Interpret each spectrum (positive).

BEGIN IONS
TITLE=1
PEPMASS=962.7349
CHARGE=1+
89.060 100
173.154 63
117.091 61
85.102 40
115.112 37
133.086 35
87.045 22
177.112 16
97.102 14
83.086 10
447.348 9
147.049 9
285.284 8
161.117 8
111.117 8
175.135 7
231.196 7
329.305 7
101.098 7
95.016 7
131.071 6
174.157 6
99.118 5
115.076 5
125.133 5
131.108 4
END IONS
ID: Ion formula probably C49H104NO16+. Retention time: 367 s.
Fragment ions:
- 447.348: C28H47O4+
- 329.305: C20H41O3+
- 231.196: C13H27O3+
- 177.112: C8H17O4+
- 173.154: C10H21O2+
- 161.117: C8H17O3+
- 133.086: C6H13O3+
- 131.071: C6H11O3+
- 125.133: C9H17+
- 117.091: C6H13O2+
- 115.112: C7H15O+
- 115.076: C6H11O2+
- 111.117: C8H15+
- 97.102: C7H13+
- 89.060: C4H9O2+
- 87.045: C4H7O2+
- 85.102: C6H13+
- 83.086: C6H11+

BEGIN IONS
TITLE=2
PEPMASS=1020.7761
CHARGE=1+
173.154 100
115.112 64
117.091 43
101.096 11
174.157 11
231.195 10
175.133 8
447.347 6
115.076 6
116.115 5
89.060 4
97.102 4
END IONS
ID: Ion formula probably C52H110NO17+. Retention time: 367 s.
Fragment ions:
- 447.347: C28H47O4+
- 231.195: C13H27O3+
- 175.133: C9H19O3+
- 173.154: C10H21O2+
- 117.091: C6H13O2+
- 115.112: C7H15O+
- 115.076: C6H11O2+
- 101.096: C6H13O+
- 97.102: C7H13+
- 89.060: C4H9O2+
Possible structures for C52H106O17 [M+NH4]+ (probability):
- CCCCOCC(C)OCC(C)OCC(C)OCC(C)OCC(C)OCC(C)OCC(C)OCC(C)OCC(C)OCC(C)OCC(C)OCC(C)OCC(C)OCC(C)OCC(C)OCC(C)O (48%)
- none of these (52%)

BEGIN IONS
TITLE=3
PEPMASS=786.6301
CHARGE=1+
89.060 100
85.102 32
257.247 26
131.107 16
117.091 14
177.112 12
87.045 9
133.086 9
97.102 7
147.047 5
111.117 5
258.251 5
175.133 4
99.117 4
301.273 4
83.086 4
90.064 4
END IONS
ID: Tentatively CCCCCCCCCCCCCCOCC(C)OCC(C)OCC(C)OCC(C)OCC(C)OCCOCCOCCOCCOCCOCCO or a related isomer (C41H84O12, [M+NH4]+). Class: Organooxygen compounds. Retention time: 367 s.
Fragment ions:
- 301.273: C18H37O3+
- 257.247: C16H33O2+
- 175.133: C9H19O3+
- 131.107: C7H15O2+
- 117.091: C6H13O2+
- 111.117: C8H15+
- 99.117: C7H15+
- 97.102: C7H13+
- 87.045: C4H7O2+
- 85.102: C6H13+
- 83.086: C6H11+
Possible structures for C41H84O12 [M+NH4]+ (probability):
- CCCCCCCCCCCCCCOCC(C)OCC(C)OCC(C)OCC(C)OCC(C)OCCOCCOCCOCCOCCOCCO (12%)
- none of these (88%)

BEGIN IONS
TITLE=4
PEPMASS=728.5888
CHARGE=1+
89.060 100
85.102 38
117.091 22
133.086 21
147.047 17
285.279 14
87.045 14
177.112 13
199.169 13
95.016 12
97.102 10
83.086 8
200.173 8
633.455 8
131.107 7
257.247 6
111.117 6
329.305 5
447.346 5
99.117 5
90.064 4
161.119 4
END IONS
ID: Tentatively CCCCCCCCCCCCCCCCCCOCCOCCOCCOCCOCCOCCOCCOCCOCCOCCO or a related isomer (C38H78O11, [M+NH4]+). Class: Organooxygen compounds. Retention time: 367 s.
Fragment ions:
- 329.305: C20H41O3+
- 285.279: C18H37O2+
- 257.247: C16H33O2+
- 199.169: C12H23O2+
- 131.107: C7H15O2+
- 117.091: C6H13O2+
- 111.117: C8H15+
- 99.117: C7H15+
- 97.102: C7H13+
- 87.045: C4H7O2+
- 85.102: C6H13+
- 83.086: C6H11+
Possible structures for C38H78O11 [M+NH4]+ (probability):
- CCCCCCCCCCCCCCCCCCOCCOCCOCCOCCOCCOCCOCCOCCOCCOCCO (8%)
- CCCCCCCCCCCCCCOCC(C)OCC(C)OCC(C)OCC(C)OCCOCCOCCOCCOCCOCCO (4%)
- CCCCCCCCCCCCCCOCCOCCOCCOCCOCCOCCOCCOCCOCCOCCOCCCC (in silico) (3%)
- none of these (85%)

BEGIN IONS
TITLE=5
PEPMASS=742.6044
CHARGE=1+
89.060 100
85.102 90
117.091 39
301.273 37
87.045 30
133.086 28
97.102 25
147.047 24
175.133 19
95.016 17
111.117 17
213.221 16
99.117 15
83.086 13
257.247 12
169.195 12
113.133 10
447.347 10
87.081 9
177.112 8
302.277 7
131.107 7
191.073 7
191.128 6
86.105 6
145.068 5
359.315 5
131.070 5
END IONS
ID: Likely formula C39H80O11 ([M+NH4]+, ion C39H84NO11+). Class: Organooxygen compounds. A better scan would help confirm this. Retention time: 368 s.
Fragment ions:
- 359.315: C21H43O4+
- 301.273: C18H37O3+
- 257.247: C16H33O2+
- 213.221: C14H29O+
- 191.128: C9H19O4+
- 175.133: C9H19O3+
- 169.195: C12H25+
- 131.107: C7H15O2+
- 131.070: C6H11O3+
- 117.091: C6H13O2+
- 113.133: C8H17+
- 111.117: C8H15+
- 99.117: C7H15+
- 97.102: C7H13+
- 87.081: C5H11O+
- 87.045: C4H7O2+
- 85.102: C6H13+
- 83.086: C6H11+

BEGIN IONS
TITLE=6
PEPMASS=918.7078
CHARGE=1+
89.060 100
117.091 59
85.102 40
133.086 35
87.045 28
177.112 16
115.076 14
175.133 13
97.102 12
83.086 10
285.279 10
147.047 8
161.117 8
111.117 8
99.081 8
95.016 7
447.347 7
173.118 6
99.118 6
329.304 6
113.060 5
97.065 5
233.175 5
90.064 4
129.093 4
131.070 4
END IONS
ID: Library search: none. Formula: undetermined. Fragments with one fitting formula: 173.118 C9H17O3+, 117.091 C6H13O2+, 115.076 C6H11O2+, 113.060 C6H9O2+, 111.117 C8H15+, 99.081 C6H11O+, 97.102 C7H13+, 97.065 C6H9O+, 89.060 C4H9O2+, 87.045 C4H7O2+, 85.102 C6H13+, 83.086 C6H11+. Commonly read as 89.060 (polyethylene glycol unit), though other structures fit. Retention time: 368 s.

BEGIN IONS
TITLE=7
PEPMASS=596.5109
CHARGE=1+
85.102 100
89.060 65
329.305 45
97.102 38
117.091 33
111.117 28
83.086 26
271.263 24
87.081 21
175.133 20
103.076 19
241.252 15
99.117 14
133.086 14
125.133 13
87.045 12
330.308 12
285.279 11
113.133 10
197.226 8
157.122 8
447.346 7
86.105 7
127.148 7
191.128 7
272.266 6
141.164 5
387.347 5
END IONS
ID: Tentatively CCCCCCCCCCCCCCCOCC(C)OCC(C)OCC(C)OCCOCCOCCOCCO or a related isomer (C32H66O8, [M+NH4]+). Class: Organooxygen compounds. Retention time: 368 s.
Fragment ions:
- 285.279: C18H37O2+
- 271.263: C17H35O2+
- 241.252: C16H33O+
- 197.226: C14H29+
- 191.128: C9H19O4+
- 175.133: C9H19O3+
- 157.122: C9H17O2+
- 141.164: C10H21+
- 127.148: C9H19+
- 125.133: C9H17+
- 117.091: C6H13O2+
- 113.133: C8H17+
- 111.117: C8H15+
- 103.076: C5H11O2+
- 99.117: C7H15+
- 97.102: C7H13+
- 87.081: C5H11O+
- 87.045: C4H7O2+
- 85.102: C6H13+
- 83.086: C6H11+

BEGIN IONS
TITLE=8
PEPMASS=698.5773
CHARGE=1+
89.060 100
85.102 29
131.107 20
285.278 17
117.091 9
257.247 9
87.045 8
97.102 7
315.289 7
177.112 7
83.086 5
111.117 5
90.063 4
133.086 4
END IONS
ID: Likely formula C37H76O10 ([M+NH4]+, ion C37H80NO10+). Class: Organooxygen compounds. Retention time: 373 s.
Fragment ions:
- 315.289: C19H39O3+
- 285.278: C18H37O2+
- 257.247: C16H33O2+
- 131.107: C7H15O2+
- 117.091: C6H13O2+
- 111.117: C8H15+
- 97.102: C7H13+
- 87.045: C4H7O2+
- 85.102: C6H13+
- 83.086: C6H11+
Possible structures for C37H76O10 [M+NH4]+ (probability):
- CCCCCCCCCCCCCCOCC(C)OCC(C)OCC(C)OCC(C)OCC(C)OCCOCCOCCOCCO (10%)
- none of these (90%)

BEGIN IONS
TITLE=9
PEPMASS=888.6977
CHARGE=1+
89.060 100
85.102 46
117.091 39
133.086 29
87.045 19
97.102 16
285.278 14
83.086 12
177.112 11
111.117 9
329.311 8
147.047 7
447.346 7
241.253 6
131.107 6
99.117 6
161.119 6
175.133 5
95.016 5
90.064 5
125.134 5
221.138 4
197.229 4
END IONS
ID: Likely formula C46H94O14 ([M+NH4]+, ion C46H98NO14+). Retention time: 376 s.
Fragment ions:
- 447.346: C28H47O4+
- 285.278: C18H37O2+
- 241.253: C16H33O+
- 221.138: C10H21O5+
- 177.112: C8H17O4+
- 175.133: C9H19O3+
- 133.086: C6H13O3+
- 131.107: C7H15O2+
- 117.091: C6H13O2+
- 111.117: C8H15+
- 99.117: C7H15+
- 97.102: C7H13+
- 89.060: C4H9O2+
- 87.045: C4H7O2+
- 85.102: C6H13+
- 83.086: C6H11+

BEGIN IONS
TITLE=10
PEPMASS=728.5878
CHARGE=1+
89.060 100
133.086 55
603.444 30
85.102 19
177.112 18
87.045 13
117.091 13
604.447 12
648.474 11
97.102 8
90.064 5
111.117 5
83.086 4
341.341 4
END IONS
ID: Tentatively CCCCCCCCCCCCCCCCCCOCCOCCOCCOCCOCCOCCOCCOCCOCCOCCO or a related isomer (C38H78O11, [M+NH4]+). Class: Organooxygen compounds. Retention time: 377 s.
Fragment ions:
- 341.341: C22H45O2+
- 117.091: C6H13O2+
- 111.117: C8H15+
- 97.102: C7H13+
- 87.045: C4H7O2+
- 85.102: C6H13+
- 83.086: C6H11+
Possible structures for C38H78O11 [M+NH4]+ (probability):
- CCCCCCCCCCCCCCCCCCOCCOCCOCCOCCOCCOCCOCCOCCOCCOCCO (51%)
- none of these (49%)

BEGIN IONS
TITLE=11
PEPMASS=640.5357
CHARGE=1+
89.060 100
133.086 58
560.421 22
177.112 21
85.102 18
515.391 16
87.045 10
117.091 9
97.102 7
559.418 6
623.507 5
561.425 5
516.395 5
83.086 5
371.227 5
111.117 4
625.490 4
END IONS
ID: Likely formula C34H70O9 ([M+NH4]+, ion C34H74NO9+). Class: Organooxygen compounds. Retention time: 379 s.
Fragment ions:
- 623.507: C34H71O9+ (loss of NH3)
- 371.227: C16H35O9+
- 117.091: C6H13O2+
- 111.117: C8H15+
- 97.102: C7H13+
- 87.045: C4H7O2+
- 85.102: C6H13+
- 83.086: C6H11+
Possible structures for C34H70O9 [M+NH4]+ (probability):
- CCCCCCCCCCCCCCCCCCOCCOCCOCCOCCOCCOCCOCCOCCO (29%)
- CCCCCCCCCCCCCCCOCC(C)OCC(C)OCC(C)OCCOCCOCCOCCOCCO (7%)
- CCCCCCCCCCCCCCCCOCC(C)OCC(C)OCCOCCOCCOCCOCCOCCO (4%)
- none of these (60%)

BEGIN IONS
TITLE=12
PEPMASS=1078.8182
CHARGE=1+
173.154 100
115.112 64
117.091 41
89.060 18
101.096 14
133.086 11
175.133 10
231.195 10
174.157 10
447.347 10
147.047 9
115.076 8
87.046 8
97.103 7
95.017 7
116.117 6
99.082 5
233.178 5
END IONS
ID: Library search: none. Formula: undetermined. Fragments with one fitting formula: 133.086 C6H13O3+, 117.091 C6H13O2+, 115.112 C7H15O+, 115.076 C6H11O2+, 101.096 C6H13O+, 89.060 C4H9O2+. Commonly read as 89.060 (polyethylene glycol unit), though other structures fit. Retention time: 381 s.

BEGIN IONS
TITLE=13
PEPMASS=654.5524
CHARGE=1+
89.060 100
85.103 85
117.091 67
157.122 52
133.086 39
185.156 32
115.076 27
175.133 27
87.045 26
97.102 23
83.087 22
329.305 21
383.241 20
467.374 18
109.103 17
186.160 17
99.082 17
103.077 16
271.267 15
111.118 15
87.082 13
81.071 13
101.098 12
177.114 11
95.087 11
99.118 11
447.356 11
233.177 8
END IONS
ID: Ion formula probably C35H76NO9+. Class: Organooxygen compounds. Retention time: 382 s.
Fragment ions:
- 329.305: C20H41O3+
- 175.133: C9H19O3+
- 157.122: C9H17O2+
- 117.091: C6H13O2+
- 115.076: C6H11O2+
- 97.102: C7H13+
- 87.045: C4H7O2+
Possible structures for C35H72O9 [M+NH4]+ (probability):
- CCCCCCCCCCCCCCOCC(C)OCC(C)OCC(C)OCC(C)OCC(C)OCCOCCOCCO (24%)
- CCCCCCCCCCCCCCCOCC(C)OCC(C)OCC(C)OCC(C)OCCOCCOCCOCCO (12%)
- CCCCCCCCCCCCCOCC(C)OCC(C)OCC(C)OCC(C)OCC(C)OCC(C)OCCOCCO (4%)
- none of these (60%)

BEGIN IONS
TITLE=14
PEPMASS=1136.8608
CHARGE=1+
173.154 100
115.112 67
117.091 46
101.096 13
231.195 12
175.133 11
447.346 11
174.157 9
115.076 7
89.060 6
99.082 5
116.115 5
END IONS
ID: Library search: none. Formula: undetermined. Fragments with one fitting formula: 117.091 C6H13O2+, 115.112 C7H15O+, 115.076 C6H11O2+, 101.096 C6H13O+, 89.060 C4H9O2+. Retention time: 388 s.

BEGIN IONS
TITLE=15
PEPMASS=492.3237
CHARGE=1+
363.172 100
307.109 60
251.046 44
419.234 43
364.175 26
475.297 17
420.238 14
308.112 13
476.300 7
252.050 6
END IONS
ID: Tentatively bis(2,4-ditert-butylphenyl) hydrogen phosphate, CC(C)(C)c1ccc(OP(=O)(O)Oc2ccc(C(C)(C)C)cc2C(C)(C)C)c(C(C)(C)C)c1 (C28H43O4P, [M+NH4]+). Class: Organic phosphoric acids and derivatives. Retention time: 389 s.
Fragment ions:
- 475.297: C28H44O4P+ (loss of NH3)
- 419.234: C24H36O4P+ (loss of C4H11N)
- 363.172: C20H28O4P+ (loss of C8H19N)
- 307.109: C16H20O4P+ (loss of C12H27N)
- 251.046: C12H12O4P+
Possible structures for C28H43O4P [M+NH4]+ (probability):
- bis(2,4-ditert-butylphenyl) hydrogen phosphate, CC(C)(C)c1ccc(OP(=O)(O)Oc2ccc(C(C)(C)C)cc2C(C)(C)C)c(C(C)(C)C)c1 (64%)
- bis(2,6-ditert-butylphenyl) hydrogen phosphate, CC(C)(C)c1cccc(C(C)(C)C)c1OP(=O)(O)Oc1c(C(C)(C)C)cccc1C(C)(C)C (4%)
- bis(3,5-ditert-butylphenyl) hydrogen phosphate, CC(C)(C)c1cc(OP(=O)(O)Oc2cc(C(C)(C)C)cc(C(C)(C)C)c2)cc(C(C)(C)C)c1 (3%)
- none of these (29%)

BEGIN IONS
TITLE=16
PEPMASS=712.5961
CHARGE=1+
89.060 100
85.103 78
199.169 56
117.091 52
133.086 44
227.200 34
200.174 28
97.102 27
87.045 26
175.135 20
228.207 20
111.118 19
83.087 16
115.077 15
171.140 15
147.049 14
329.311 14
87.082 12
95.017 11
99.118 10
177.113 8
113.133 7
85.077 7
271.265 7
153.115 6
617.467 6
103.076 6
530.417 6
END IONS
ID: Ion formula probably C38H82NO10+. A better scan would help confirm this. Retention time: 390 s.
Fragment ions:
- 227.200: C14H27O2+
- 199.169: C12H23O2+
- 175.135: C12H17N+•
- 117.091: C6H13O2+
- 113.133: C8H17+
- 103.076: C5H11O2+
- 99.118: C7H15+
- 97.102: C7H13+
- 87.045: C4H7O2+

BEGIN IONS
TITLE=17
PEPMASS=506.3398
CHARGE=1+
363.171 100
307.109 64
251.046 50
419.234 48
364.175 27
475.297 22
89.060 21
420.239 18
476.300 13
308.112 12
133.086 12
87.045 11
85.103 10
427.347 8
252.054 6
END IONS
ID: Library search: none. Formula: undetermined. Neutral losses: CH5N to 475.297. Fragments with one fitting formula: 89.060 C4H9O2+, 87.045 C4H7O2+. Commonly read as 89.060 (polyethylene glycol unit), though other structures fit. Retention time: 390 s.

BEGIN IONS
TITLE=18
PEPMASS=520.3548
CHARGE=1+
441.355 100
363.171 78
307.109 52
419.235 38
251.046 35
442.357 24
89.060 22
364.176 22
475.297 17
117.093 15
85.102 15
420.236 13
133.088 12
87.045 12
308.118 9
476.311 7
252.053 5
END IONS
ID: Ion formula probably C30H51NO4P+. Retention time: 392 s.
Fragment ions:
- 475.297: C28H44O4P+ (loss of C2H7N)
- 419.235: C24H36O4P+ (loss of C6H15N)
- 363.171: C20H28O4P+ (loss of C10H23N)
- 307.109: C16H20O4P+
- 251.046: C12H12O4P+
- 85.102: C6H13+

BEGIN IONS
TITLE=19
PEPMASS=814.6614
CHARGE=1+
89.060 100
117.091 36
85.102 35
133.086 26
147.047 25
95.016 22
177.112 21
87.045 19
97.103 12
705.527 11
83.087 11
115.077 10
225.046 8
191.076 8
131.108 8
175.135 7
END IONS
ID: Tentatively CCCCCCCCCCCCCCCCCCOCCOCCOCCCCCOCCOCCOCCOCCOCCOCCOCCOCCO or a related isomer (C43H88O12, [M+NH4]+). A better scan would help confirm this. Retention time: 395 s.
Fragment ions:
- 117.091: C6H13O2+
- 87.045: C4H7O2+
- 85.102: C6H13+

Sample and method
Listed for the study as a whole: Homo sapiens, environmental samples
Instrument: Orbitrap (Q-Exactive)
Preparation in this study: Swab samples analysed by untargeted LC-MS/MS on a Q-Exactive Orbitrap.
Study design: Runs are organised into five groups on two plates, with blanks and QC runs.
Material: swab
